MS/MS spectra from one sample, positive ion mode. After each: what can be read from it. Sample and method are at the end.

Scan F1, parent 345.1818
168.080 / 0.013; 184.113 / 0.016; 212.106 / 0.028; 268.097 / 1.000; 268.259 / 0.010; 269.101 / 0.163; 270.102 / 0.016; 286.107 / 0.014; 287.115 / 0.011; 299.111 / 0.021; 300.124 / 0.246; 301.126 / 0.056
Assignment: Best ion formula, uncertain: C19H25N2O4+. Retention time: 4.6 min.
Chance of each structure for C19H21NO4 [M+NH4]+: 0.43 CC(C)OC(=O)c1cc2cc3c4c(c2oc1=O)CCCN4CCC3; 0.57 none of these
Annotated peaks: 300.124 C17H18NO4+; 268.097 C16H14NO3+

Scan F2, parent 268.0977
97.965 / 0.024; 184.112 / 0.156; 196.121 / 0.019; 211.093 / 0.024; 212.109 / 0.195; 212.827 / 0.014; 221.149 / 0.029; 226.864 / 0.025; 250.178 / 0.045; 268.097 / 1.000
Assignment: Best ion formula, uncertain: C16H14NO3+. Retention time: 4.6 min.
Chance of each structure for C16H15NO4 [M+H-H2O]+: 0.30 Coumarin 343, O=C(O)c1cc2cc3c4c(c2oc1=O)CCCN4CCC3; 0.70 none of these
Annotated peaks: 268.097 C16H14NO3+ (precursor); 212.109 C14H14NO+; 184.112 C13H14N+

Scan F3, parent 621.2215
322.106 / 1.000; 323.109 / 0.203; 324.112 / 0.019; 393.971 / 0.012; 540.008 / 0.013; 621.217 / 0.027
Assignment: Best ion formula, uncertain: C34H34N2NaO8+. Retention time: 4.6 min.

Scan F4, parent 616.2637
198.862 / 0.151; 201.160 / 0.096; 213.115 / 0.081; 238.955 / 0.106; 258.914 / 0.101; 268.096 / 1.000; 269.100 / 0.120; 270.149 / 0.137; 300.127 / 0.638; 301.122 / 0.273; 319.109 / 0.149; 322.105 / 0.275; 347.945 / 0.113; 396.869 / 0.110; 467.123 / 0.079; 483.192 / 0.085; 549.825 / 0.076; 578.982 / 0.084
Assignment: Best ion formula, uncertain: C34H38N3O8+. Another ion of the same compound would help confirm this. Retention time: 4.6 min.
Annotated peaks: 483.192 C29H27N2O5+; 301.122 C21H17O2+; 270.149 C17H20NO2+; 268.096 C16H14NO3+; 201.160 C10H21N2O2+

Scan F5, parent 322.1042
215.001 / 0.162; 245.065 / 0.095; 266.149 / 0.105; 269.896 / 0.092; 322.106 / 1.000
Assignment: Ion formula C17H17NNaO4+; adduct and structure open. Another ion of the same compound would help confirm this. Retention time: 4.7 min.

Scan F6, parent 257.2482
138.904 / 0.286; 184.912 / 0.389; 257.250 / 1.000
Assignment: Best ion formula, uncertain: C16H33O2+. Another ion of the same compound would help confirm this. Retention time: 4.7 min.

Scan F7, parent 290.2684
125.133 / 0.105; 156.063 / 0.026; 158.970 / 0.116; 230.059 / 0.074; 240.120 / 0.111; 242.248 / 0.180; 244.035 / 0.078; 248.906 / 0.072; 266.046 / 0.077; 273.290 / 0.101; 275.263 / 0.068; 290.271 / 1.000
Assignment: Best ion formula, uncertain: C16H36NO3+. Retention time: 4.8 min.

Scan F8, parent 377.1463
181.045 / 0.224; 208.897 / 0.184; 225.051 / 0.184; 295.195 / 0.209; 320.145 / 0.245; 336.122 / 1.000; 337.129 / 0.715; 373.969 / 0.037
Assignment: Tentative formulas, best first: C20H20F3N2O2+ (score 0.33, explains 75%). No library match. Retention time: 5.1 min.

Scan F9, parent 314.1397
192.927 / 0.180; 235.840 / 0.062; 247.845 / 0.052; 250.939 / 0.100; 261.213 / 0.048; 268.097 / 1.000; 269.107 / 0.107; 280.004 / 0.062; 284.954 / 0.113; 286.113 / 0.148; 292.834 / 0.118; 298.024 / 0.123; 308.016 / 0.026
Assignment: [M+H]+ of C18H19NO4; best candidate, uncertain: Coumarin 314, CCOC(=O)c1cc2cc3c4c(c2oc1=O)CCCN4CCC3. Retention time: 5.3 min.
Chance of each structure for C18H19NO4 [M+H]+: 0.67 Coumarin 314, CCOC(=O)c1cc2cc3c4c(c2oc1=O)CCCN4CCC3; 0.33 none of these
Annotated peaks: 268.097 C16H14NO3+

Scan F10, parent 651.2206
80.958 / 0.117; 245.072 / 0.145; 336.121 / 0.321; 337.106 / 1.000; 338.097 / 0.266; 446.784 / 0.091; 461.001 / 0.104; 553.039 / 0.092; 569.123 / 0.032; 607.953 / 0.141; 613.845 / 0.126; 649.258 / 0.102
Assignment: Likely Diethylene glycol dibenzoate, O=C(OCCOCCOC(=O)c1ccccc1)c1ccccc1 (C18H18O5, [2M+Na]+). Another ion of the same compound would help confirm this. Retention time: 5.4 min.

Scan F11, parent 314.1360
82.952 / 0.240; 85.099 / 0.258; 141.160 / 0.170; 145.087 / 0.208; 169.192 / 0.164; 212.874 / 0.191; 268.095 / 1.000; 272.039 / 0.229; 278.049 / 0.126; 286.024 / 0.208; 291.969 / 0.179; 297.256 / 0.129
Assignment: [M+H]+ of C18H19NO4; best candidate, uncertain: Coumarin 314, CCOC(=O)c1cc2cc3c4c(c2oc1=O)CCCN4CCC3. Much of the strong signal is not assigned to this ion. Retention time: 5.7 min.

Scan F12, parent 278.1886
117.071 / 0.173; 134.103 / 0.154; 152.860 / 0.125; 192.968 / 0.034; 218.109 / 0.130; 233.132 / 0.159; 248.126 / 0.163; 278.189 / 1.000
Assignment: Best ion formula, uncertain: C20H24N+. Retention time: 5.8 min.

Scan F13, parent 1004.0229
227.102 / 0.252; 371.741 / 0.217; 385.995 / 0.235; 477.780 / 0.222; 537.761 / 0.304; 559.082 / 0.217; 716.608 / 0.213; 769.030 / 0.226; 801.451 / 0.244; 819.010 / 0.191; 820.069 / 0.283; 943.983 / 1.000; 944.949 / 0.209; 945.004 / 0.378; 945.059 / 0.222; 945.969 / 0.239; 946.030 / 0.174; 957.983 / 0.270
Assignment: Mass differences fit C2H6O to 957.983, C3H9N to 944.949. Formula: undetermined. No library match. Retention time: 5.9 min.

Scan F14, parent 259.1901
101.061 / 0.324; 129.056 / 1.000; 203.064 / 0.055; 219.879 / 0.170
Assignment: Tentatively dibutyladipate, CCCCOC(=O)CCCCC(=O)OCCCC or a related isomer (C14H26O4, [M+H]+). Retention time: 8.4 min.
Chance of each structure for C14H26O4 [M+H]+: 0.47 dibutyladipate, CCCCOC(=O)CCCCC(=O)OCCCC; 0.10 Diisobutyl adipate, CC(C)COC(=O)CCCCC(=O)OCC(C)C; 0.43 none of these
Annotated peaks: 129.056 C6H9O3+; 101.061 C5H9O2+

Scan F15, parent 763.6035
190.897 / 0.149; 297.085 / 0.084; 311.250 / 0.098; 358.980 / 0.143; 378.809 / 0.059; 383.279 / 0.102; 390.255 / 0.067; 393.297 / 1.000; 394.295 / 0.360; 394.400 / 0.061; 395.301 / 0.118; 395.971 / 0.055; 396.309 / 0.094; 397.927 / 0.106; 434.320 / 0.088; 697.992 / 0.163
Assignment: Tentatively Di(2-ethylhexyl) adipate, CCCCC(CC)COC(=O)CCCCC(=O)OCC(CC)CCCC or a related isomer (C22H42O4, [2M+Na]+). Another ion of the same compound would help confirm this. Retention time: 8.4 min.

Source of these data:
Acquired on: maXis
Preparation in this study: Skin swab extracts analysed by LC-MS/MS on a maXis qTOF instrument.
Sample metadata: run type: pooled QC
Project: skin swabs
